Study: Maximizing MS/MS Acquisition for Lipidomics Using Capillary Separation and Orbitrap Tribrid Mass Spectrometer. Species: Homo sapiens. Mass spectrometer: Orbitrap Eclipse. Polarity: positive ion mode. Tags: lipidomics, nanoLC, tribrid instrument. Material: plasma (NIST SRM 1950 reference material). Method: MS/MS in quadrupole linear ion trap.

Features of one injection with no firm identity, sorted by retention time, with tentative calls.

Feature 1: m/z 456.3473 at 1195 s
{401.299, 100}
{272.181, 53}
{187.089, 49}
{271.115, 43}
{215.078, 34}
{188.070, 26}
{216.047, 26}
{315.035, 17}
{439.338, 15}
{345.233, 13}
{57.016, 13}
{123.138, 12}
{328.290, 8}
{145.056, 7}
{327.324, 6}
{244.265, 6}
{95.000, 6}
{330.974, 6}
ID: Tentative composition C29H46NO3+. This scan alone may not settle the call. Much of the strong signal is not assigned to this ion.

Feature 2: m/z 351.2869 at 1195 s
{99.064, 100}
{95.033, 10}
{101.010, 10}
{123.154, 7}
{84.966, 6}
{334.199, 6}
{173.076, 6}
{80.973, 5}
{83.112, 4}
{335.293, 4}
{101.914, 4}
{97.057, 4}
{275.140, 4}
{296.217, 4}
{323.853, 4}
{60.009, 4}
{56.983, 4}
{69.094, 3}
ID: Tentative composition C20H40NaO3+. Another ion of the same compound would help confirm this. Much of the strong signal is not assigned to this ion.

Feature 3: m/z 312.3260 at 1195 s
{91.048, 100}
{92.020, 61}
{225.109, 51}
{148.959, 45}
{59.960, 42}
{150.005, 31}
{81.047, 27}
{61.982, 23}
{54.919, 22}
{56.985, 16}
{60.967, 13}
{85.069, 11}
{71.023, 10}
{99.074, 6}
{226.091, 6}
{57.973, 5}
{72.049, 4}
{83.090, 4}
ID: Composition C20H42NO+; not identified further. This scan alone may not settle the call. Much of the strong signal is not assigned to this ion.
